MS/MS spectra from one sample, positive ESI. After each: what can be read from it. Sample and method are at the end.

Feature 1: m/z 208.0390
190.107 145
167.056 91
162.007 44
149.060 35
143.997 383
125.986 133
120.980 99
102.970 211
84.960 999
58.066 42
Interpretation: Probably not a sample metabolite as such: calcium adduct ion, CaC7H10N3O2+. RT = 4.4 min

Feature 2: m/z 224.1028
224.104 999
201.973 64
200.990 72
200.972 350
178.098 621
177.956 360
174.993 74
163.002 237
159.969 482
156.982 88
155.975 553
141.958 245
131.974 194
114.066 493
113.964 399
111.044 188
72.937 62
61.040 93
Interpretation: Best ion formula, uncertain: C10H14N3O3+. The call may need more than this one scan. Much of the strong signal is not assigned to this ion. RT = 4.4 min

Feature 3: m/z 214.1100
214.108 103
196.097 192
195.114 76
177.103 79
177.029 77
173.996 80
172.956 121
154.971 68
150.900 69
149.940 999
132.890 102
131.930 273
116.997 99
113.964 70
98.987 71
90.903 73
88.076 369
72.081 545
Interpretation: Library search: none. No formula scored well. Fragments with one fitting formula: 72.081 C4H10N+. RT = 4.5 min

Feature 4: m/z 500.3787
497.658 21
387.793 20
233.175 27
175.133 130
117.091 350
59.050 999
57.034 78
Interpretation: [M+NH4]+ of C24H50O9, probably PPG (8), CC(O)COC(C)COC(C)COC(C)COC(C)COC(C)COC(C)COC(C)CO. Class: Organooxygen compounds. RT = 4.5 min.
Possible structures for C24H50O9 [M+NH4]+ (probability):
PPG (8), CC(O)COC(C)COC(C)COC(C)COC(C)COC(C)COC(C)COC(C)CO, p=72%
CC(O)COC(C)COC(C)COC(C)COCC(C)OCC(C)OCC(C)OCC(C)O, p=6%
not listed, p=22%
Assigned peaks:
57.034 = C3H5O+
59.050 = C3H7O+
117.091 = C6H13O2+
175.133 = C9H19O3+

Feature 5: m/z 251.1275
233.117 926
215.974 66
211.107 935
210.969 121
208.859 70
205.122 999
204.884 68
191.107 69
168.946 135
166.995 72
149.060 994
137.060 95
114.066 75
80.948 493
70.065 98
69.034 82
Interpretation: C14H19O4+; most likely C14H18O4 as [M+H]+. No structure assigned. RT = 4.5 min.
Possible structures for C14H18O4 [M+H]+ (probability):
5-(3-methoxy-4-methylphenyl)-3-methyl-5-oxopentanoic acid, COc1cc(C(=O)CC(C)CC(=O)O)ccc1C, p=5%
COc1cc(C(=O)CC(C)(C)C(=O)O)ccc1C, p=5%
Penicisimpin B, CCCCCC1Cc2cc(O)cc(O)c2C(=O)O1, p=4%
5-(4-methoxy-2-methylphenyl)-3-methyl-5-oxopentanoic acid, COc1ccc(C(=O)CC(C)CC(=O)O)c(C)c1, p=3%
not listed, p=83%
Assigned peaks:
69.034 = C4H5O+ (C10H14O3 lost)
137.060 = C8H9O2+ (C6H10O2 lost)
149.060 = C9H9O2+ (C5H10O2 lost)
191.107 = C12H15O2+ (C2H4O2 lost)
205.122 = C13H17O2+ (CH2O2 lost)
233.117 = C14H17O3+ (H2O lost)

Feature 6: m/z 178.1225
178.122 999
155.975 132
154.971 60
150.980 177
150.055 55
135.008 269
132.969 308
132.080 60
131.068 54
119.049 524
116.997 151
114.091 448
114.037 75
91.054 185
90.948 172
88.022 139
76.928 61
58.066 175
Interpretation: Best ion formula, uncertain: C11H16NO+. RT = 4.5 min

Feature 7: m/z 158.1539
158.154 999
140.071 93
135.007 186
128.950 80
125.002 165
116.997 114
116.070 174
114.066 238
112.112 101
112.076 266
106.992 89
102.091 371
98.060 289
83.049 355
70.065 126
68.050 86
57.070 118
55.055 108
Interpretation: C9H20NO+; most likely C9H19NO as [M+H]+. No structure assigned. RT = 4.5 min

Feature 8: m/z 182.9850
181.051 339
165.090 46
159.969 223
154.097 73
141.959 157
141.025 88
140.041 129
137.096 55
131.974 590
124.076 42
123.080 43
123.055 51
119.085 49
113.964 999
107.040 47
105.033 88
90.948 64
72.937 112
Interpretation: Likely inorganic or metal-containing ion. This scan alone may not settle the call. RT = 4.6 min

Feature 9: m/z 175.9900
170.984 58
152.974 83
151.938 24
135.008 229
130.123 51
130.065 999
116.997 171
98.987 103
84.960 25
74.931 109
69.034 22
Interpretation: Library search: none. No formula scored well. RT = 4.6 min

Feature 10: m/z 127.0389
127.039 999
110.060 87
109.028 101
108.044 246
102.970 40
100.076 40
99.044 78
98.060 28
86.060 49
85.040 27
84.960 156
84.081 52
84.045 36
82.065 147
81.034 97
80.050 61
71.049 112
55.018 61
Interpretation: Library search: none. No formula scored well. Mass differences fit H2O to 109.028, CO to 99.044, CH2O2 to 81.034. Fragments with one fitting formula: 109.028 C6H5O2+, 99.044 C5H7O2+, 85.040 C3H5N2O+, 81.034 C5H5O+, 71.049 C4H7O+, 55.018 C3H3O+. RT = 4.6 min

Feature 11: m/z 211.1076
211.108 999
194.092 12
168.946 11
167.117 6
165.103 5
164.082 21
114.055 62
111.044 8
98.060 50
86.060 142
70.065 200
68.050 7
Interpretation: [M+H]+ of C10H14N2O3; a weak lead is Cyclic-Pro-hyp, O=C1C2CC(O)CN2C(=O)C2CCCN12 or something close to it. Class: Carboxylic acids and derivatives. RT = 4.6 min.
Possible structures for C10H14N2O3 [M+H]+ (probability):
Cyclic-Pro-hyp, O=C1C2CC(O)CN2C(=O)C2CCCN12, p=61%
not listed, p=39%
Assigned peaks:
70.065 = C4H8N+ (C6H7NO3 lost)
86.060 = C4H8NO+ (C6H7NO2 lost)
98.060 = C5H8NO+ (C5H7NO2 lost)
114.055 = C5H8NO2+ (C5H7NO lost)
211.108 = precursor

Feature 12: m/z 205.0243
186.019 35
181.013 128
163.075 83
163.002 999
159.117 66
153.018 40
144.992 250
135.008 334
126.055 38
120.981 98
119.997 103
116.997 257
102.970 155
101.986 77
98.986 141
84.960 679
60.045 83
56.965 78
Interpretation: Probably not a sample metabolite as such: calcium adduct ion, CaC3H9N4O4+. RT = 4.6 min

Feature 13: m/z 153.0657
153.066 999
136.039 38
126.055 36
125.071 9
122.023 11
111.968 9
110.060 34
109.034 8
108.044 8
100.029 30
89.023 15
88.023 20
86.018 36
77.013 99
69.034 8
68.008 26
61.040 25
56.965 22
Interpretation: [M+H]+ of C7H8N2O2, probably N1-Methyl-2-pyridone-5-carboxamide, Cn1cc(C(N)=O)ccc1=O. RT = 4.6 min.
Possible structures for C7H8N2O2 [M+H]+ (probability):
N1-Methyl-2-pyridone-5-carboxamide, Cn1cc(C(N)=O)ccc1=O, p=86%
not listed, p=14%
Assigned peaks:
69.034 = C4H5O+ (C3H4N2O lost)
77.013 = C4HN2+ (C3H8O2 lost)
108.044 = C6H6NO+ (CH3NO lost)
110.060 = C6H8NO+ (HNCO lost)
122.023 = C6H4NO2+ (CH5N lost)
125.071 = C6H9N2O+ (CO lost)
126.055 = C6H8NO2+ (HCN lost)
136.039 = C7H6NO2+ (NH3 lost)
153.066 = precursor

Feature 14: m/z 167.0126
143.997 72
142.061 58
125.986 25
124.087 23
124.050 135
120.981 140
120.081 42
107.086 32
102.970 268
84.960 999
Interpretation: Likely inorganic or metal-containing ion. This scan alone may not settle the call. RT = 4.7 min

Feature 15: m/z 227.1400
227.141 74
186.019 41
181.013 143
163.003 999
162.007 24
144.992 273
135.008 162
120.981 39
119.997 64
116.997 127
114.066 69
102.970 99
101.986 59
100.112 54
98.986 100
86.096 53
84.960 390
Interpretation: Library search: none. No formula scored well. Fragments with one fitting formula: 100.112 C6H14N+, 86.096 C5H12N+. RT = 4.7 min

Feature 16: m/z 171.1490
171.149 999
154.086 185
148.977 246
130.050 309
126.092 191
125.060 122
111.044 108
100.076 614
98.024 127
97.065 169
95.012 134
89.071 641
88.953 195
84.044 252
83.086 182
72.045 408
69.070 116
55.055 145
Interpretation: [M+H]+ of C9H18N2O; a weak lead is 3-Cyclohexyl-1,1-dimethylurea, CN(C)C(=O)NC1CCCCC1 or something close to it. RT = 4.7 min.
Possible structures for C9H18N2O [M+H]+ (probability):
3-Cyclohexyl-1,1-dimethylurea, CN(C)C(=O)NC1CCCCC1, p=42%
not listed, p=58%
Assigned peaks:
55.055 = C4H7+ (C5H12N2O lost)
69.070 = C5H9+ (C4H10N2O lost)
72.045 = C3H6NO+ (C6H13N lost)
83.086 = C6H11+ (C3H8N2O lost)
84.044 = C4H6NO+ (C5H13N lost)
89.071 = C3H9N2O+ (C6H10 lost)
97.065 = C6H9O+ (C3H10N2 lost)
100.076 = C5H10NO+ (C4H9N lost)
126.092 = C7H12NO+ (C2H7N lost)
171.149 = precursor

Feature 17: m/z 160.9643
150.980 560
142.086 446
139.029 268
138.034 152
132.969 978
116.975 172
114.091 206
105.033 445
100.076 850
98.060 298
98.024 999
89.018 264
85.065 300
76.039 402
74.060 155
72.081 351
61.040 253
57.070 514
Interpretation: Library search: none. No formula scored well. Mass differences fit CO to 132.969, CO2 to 116.975. RT = 4.7 min

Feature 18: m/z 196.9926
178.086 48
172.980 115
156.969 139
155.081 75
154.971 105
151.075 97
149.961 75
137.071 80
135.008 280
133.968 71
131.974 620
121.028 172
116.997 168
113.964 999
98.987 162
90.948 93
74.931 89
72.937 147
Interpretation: Likely inorganic or metal-containing ion. RT = 4.7 min

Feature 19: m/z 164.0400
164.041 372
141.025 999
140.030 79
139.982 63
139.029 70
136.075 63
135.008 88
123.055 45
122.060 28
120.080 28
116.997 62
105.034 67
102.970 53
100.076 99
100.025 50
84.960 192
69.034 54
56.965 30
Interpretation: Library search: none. No formula scored well. RT = 4.7 min

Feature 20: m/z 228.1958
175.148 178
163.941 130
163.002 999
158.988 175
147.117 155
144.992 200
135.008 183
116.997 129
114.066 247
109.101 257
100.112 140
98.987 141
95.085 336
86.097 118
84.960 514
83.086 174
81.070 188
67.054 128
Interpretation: Ion formula C13H26NO2+; adduct and structure open. RT = 4.7 min

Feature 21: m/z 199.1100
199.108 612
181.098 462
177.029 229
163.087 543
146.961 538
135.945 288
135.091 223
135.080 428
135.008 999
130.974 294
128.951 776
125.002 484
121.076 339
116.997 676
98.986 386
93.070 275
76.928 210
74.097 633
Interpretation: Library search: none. No formula scored well. Fragments with one fitting formula: 135.080 C9H11O+, 93.070 C7H9+, 74.097 C4H12N+. RT = 4.7 min

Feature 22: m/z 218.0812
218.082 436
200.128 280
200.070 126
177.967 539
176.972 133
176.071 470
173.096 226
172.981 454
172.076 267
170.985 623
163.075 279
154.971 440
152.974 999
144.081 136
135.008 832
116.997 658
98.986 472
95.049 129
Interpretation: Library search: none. No formula scored well. Mass differences fit H2O to 200.070, C2H2O to 176.071, CH2O2 to 172.076, C2H2O3 to 144.081. Fragments with one fitting formula: 144.081 C10H10N+, 95.049 C6H7O+. RT = 4.7 min

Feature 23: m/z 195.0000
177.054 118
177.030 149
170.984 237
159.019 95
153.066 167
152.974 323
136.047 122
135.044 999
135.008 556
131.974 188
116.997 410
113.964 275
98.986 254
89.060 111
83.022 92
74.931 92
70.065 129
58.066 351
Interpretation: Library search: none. No formula scored well. RT = 4.8 min

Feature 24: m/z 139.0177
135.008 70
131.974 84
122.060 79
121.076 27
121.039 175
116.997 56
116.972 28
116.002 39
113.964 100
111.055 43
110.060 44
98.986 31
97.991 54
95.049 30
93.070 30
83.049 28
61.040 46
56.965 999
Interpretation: Probably not a sample metabolite as such: calcium adduct ion, CaC4H7N2O+. This scan alone may not settle the call. RT = 4.8 min

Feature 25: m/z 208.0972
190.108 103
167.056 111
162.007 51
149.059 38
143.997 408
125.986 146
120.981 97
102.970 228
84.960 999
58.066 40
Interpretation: Probably not a sample metabolite as such: calcium adduct ion, CaC5H18N3O3+. RT = 4.8 min

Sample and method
Instrument: Q Exactive
Preparation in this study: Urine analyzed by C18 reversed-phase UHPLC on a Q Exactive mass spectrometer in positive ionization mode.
Sample metadata: material: standard mix; run type: standard; method: C18 RP-UHPLC positive mode, Q Exactive
Project: SEED Grants - - Urine
Accession: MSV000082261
